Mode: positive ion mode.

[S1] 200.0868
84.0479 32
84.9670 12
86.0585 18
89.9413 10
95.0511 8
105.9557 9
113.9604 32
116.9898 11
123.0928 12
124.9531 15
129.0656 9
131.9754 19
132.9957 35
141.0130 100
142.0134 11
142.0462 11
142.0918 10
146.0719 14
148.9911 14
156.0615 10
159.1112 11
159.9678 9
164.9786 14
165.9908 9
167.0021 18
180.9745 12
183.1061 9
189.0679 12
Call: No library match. Formula: undetermined. Losses from the precursor: C3H9N to 141.0130. Low-mass fragments fit 123.0928 C7H11N2+, 95.0511 C6H7O+, 86.0585 C4H8NO+. RT = 1.5 min

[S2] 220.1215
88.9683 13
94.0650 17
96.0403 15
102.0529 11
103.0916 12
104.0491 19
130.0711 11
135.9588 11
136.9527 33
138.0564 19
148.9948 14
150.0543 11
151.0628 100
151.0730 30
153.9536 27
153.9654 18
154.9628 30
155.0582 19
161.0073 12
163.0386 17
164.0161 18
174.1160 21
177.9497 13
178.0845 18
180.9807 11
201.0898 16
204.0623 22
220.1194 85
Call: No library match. Formula: undetermined. Losses from the precursor: CH2O2 to 174.1160. RT = 1.1 min

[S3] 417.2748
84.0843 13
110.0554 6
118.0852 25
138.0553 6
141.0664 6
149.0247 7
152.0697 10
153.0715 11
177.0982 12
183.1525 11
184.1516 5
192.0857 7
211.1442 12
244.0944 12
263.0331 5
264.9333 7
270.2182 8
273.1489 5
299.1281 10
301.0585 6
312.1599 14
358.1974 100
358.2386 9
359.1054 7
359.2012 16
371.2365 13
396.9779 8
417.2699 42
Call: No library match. Formula: undetermined. Losses from the precursor: C3H9N to 358.1974. Low-mass fragments fit 118.0852 C5H12NO2+. RT = 1.1 min

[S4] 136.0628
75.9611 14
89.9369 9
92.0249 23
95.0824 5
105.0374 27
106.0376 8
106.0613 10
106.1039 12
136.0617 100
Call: Tentative composition C5H6N5+. This scan alone may not settle the call. RT = 1.4 min

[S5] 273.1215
84.0437 6 C4H6NO+
90.0549 16 C3H8NO2+
91.0572 1
98.0345 31 C3H4N3O+
112.0484 3
116.0701 44 C5H10NO2+
117.0722 3
130.0458 3
130.0574 2
130.0609 2
140.0450 14 C5H6N3O2+
147.0765 2
158.0559 100 C5H8N3O3+
158.0856 4
159.0592 7
196.0729 2
210.0881 17 C9H12N3O3+ (loss of CH5NO2)
211.0895 2
213.0980 2
223.0701 2
228.0992 4 C9H14N3O4+ (loss of CH3NO)
228.1151 2
240.0972 5
241.0802 5
241.1061 2
256.0918 3
257.1230 8
273.1196 34 precursor
Call: Likely formula C10H16N4O5 ([M+H]+, ion C10H17N4O5+). Likely class: Carboxylic acids and derivatives. RT = 0.8 min.
Chance of each structure for C10H16N4O5 [M+H]+: NC(CCCN=C1NC(=O)C(CC(=O)O)N1)C(=O)O (in silico), p=0.21; other, p=0.79

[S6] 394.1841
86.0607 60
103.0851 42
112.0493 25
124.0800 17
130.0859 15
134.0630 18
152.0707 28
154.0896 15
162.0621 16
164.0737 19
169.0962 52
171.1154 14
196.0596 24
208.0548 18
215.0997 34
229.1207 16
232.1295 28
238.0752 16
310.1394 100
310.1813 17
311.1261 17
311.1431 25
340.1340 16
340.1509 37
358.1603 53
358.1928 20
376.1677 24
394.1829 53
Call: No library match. Candidate ion formulas, none certain: C19H28N3O4S+ 0.10. Losses from the precursor: H2O to 376.1677, 2 H2O to 358.1603, 3 H2O to 340.1509, C6H10O5 to 232.1295. Low-mass fragments fit 103.0851 C4H11N2O+, 86.0607 C4H8NO+. RT = 1.3 min

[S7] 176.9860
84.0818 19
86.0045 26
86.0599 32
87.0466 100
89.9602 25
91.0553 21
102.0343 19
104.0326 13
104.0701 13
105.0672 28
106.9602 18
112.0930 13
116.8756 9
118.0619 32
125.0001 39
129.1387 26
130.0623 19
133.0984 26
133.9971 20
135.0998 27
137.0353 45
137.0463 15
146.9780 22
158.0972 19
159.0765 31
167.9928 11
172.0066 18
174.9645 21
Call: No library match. Formula: undetermined. RT = 1.3 min

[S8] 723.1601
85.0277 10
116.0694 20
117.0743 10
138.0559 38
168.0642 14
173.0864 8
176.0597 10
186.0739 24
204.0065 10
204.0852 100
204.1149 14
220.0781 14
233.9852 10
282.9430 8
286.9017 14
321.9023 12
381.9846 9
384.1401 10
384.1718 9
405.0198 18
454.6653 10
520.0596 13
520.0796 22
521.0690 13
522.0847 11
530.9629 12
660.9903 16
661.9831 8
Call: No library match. Formula: undetermined. Losses from the precursor: C8H13NO5 to 520.0796. Low-mass fragments fit 116.0694 C5H10NO2+. RT = 0.9 min

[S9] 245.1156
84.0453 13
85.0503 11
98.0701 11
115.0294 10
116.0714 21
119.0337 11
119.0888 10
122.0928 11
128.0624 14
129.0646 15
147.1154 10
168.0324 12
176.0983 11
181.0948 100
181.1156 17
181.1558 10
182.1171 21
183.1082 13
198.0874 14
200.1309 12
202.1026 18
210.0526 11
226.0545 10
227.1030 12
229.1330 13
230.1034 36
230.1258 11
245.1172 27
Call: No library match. Candidate ion formulas, none certain: C10H17N2O5+ 0.69. Top candidate: [M+H]+ of C10H16N2O5. If C10H17N2O5+: fragment formulas: 227.1030 C10H15N2O4+, 129.0646 C5H9N2O2+, 119.0337 C4H7O4+, 116.0714 C5H10NO2+, 84.0453 C4H6NO+. Losses from the precursor: H2O to 227.1030, C5H7NO3 to 116.0714. RT = 1.1 min

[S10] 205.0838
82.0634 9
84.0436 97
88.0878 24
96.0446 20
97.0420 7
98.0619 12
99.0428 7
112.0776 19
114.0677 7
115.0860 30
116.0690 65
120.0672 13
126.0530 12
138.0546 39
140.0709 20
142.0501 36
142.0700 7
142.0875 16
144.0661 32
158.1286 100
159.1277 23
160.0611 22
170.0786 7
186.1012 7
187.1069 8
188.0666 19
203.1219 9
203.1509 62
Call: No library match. Formula: undetermined. Losses from the precursor: CH3NO to 160.0611. Low-mass fragments fit 115.0860 C5H11N2O+, 98.0619 C5H8NO+, 88.0878 C3H10N3+. RT = 0.8 min

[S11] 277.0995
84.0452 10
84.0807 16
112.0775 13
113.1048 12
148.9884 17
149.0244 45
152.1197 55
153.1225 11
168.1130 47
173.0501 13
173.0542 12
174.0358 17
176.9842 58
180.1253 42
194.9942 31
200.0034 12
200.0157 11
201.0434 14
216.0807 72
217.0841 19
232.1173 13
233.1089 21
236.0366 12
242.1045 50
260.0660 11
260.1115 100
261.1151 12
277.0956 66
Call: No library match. Formula: undetermined. Losses from the precursor: CO2 to 233.1089. Low-mass fragments fit 173.0542 C6H9N2O4+, 112.0775 C6H10NO+, 84.0807 C5H10N+, 84.0452 C4H6NO+. RT = 1.1 min

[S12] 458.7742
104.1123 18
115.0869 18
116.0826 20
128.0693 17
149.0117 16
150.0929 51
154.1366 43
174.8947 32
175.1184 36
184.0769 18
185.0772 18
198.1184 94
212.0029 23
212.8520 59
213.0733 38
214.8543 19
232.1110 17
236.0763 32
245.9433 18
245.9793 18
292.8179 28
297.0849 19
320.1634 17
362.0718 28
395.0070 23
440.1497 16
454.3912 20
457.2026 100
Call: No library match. Formula: undetermined. Low-mass fragments fit 115.0869 C5H11N2O+. RT = 0.7 min

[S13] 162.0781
84.0441 100 C4H6NO+ (loss of C2H6O3)
84.9599 21
87.0440 7 C4H7O2+ (loss of C2H5NO2)
92.0646 8
96.0462 9 C5H6NO+ (loss of CH6O3)
98.0618 14 C5H8NO+ (loss of CH2O2 + H2O)
99.0458 5 C5H7O2+ (loss of CH5NO2)
101.0583 56 C5H9O2+ (loss of CH3NO2)
101.0748 7
102.0544 7 C4H8NO2+ (loss of C2H4O2)
103.9545 9
114.0938 7
115.9754 5
116.0709 48 C5H10NO2+ (loss of CH2O2)
116.0908 7
117.9555 7
119.9473 3
120.1268 6
129.9768 6
130.0495 15 C5H8NO3+ (loss of CH4O)
136.0785 7
141.1500 2
142.1740 2
146.0423 6
160.1338 33
160.1537 9
Call: Likely formula C6H11NO4 ([M+H]+, ion C6H12NO4+). Likely class: Carboxylic acids and derivatives. RT = 1.2 min.
Chance of each structure for C6H11NO4 [M+H]+: Glutamic acid gamma methyl ester, COC(=O)CCC(N)C(=O)O, p=0.25; other, p=0.75

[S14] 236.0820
84.0874 1
116.0711 1
133.0103 5
133.0206 4
133.1073 1
148.9494 1
149.0111 100 C5H6KN2O+ (loss of C4H9NO)
149.0414 3
150.0123 10
150.1604 1
151.0085 7
151.9562 1
162.0117 2
162.0432 90 C6H9KN3+ (loss of C3H6O2)
162.1017 1
163.0439 13
164.0385 3
164.2087 1
176.0130 1
176.0584 91 C7H11KN3+ (loss of C2H4O2)
177.0617 15
178.0570 3
192.0497 1
192.0800 5
192.0921 6 C8H15KN3+ (loss of CO2)
205.0815 2
222.1267 2
236.0802 62 precursor
Call: Tentative composition C9H15KN3O2+. This ion alone may not settle the call. RT = 0.7 min

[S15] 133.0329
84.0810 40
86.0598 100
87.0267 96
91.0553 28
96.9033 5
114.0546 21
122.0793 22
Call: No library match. Formula: undetermined. Losses from the precursor: CH2O2 to 87.0267. RT = 1.3 min

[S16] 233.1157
84.0443 57 C4H6NO+
85.0475 8
86.0596 39 C4H8NO+
87.0443 44 C4H7O2+
104.0701 46 C4H10NO2+
105.0677 4
105.0722 2
124.0772 6 C7H10NO+
130.0504 33 C5H8NO3+
151.0802 4
151.0883 3
152.0701 21 C8H10NO2+ (loss of CH7NO3)
155.0703 3
168.1039 3
170.0815 40 C8H12NO3+ (loss of CH5NO2)
171.0826 4
187.1078 8 C8H15N2O3+ (loss of CH2O2)
191.0022 3
193.0310 3
197.0926 4
198.0761 44 C9H12NO4+ (loss of H2O + NH3)
198.0953 11
199.0793 4
216.0867 100 C9H14NO5+ (loss of NH3)
216.1059 14
216.1215 4
217.0903 13
233.1154 12 precursor
Call: [M+H]+ of C9H16N2O5; best candidate, uncertain: gamma-Glutamyl-GABA, NC(CCC(=O)NCCCC(=O)O)C(=O)O. Likely class: Carboxylic acids and derivatives. RT = 1.5 min.
Chance of each structure for C9H16N2O5 [M+H]+: gamma-Glutamyl-GABA, NC(CCC(=O)NCCCC(=O)O)C(=O)O, p=0.63; other, p=0.37

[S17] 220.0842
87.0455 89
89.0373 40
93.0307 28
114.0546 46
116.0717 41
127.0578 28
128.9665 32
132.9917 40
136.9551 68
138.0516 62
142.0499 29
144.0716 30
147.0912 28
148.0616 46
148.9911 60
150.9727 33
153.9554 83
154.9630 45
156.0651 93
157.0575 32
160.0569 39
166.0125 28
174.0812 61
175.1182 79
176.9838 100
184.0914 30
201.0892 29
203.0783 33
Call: Tentative composition C8H14NO6+. Some main peaks are unassigned, so the spectrum may be mixed. RT = 0.9 min

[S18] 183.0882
81.0323 8 C5H5O+
83.0482 31 C5H7O+
84.0531 6
85.0288 100 C4H5O2+ (loss of C2H10O4)
85.0387 17
86.0298 6
86.1096 5
87.0441 17 C4H7O2+ (loss of C2H8O4)
87.0583 4
91.0386 6 C3H7O3+ (loss of C3H8O3)
98.9844 14
99.0442 32 C5H7O2+ (loss of CH8O4)
99.0536 6
100.0485 6
101.0640 4
103.0394 19 C4H7O3+ (loss of C2H8O3)
103.0502 9
104.0389 7
105.0673 4
111.0422 19
112.0493 16
121.0564 4
125.0009 12
129.0556 31 C6H9O3+ (loss of 3 H2O)
143.0069 5
147.0632 9
148.9799 4
151.0913 4
Call: Tentatively Mannitol, OCC(O)C(O)C(O)C(O)CO or a related isomer (C6H14O6, [M+H]+). Likely class: Organooxygen compounds. RT = 0.8 min.
Chance of each structure for C6H14O6 [M+H]+: Mannitol, OCC(O)C(O)C(O)C(O)CO, p=0.57; 3-(hydroxymethyl)pentane-1,2,3,4,5-pentol, OCC(O)C(O)(CO)C(O)CO, p=0.09; other, p=0.34

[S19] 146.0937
84.0456 100 C4H6NO+ (loss of CH6N2O)
84.0804 14
86.0585 18 C4H8NO+ (loss of CH4N2O)
86.0669 41
87.0412 47
101.0616 33
102.0529 17
103.0543 22
111.0549 12 C5H7N2O+ (loss of H2O + NH3)
139.9105 4
146.0923 74 precursor
Call: Likely formula C5H11N3O2 ([M+H]+, ion C5H12N3O2+). RT = 1.3 min.
Chance of each structure for C5H11N3O2 [M+H]+: 4-guanidinobutanoic acid, NC(N)=NCCCC(=O)O, p=0.34; other, p=0.66
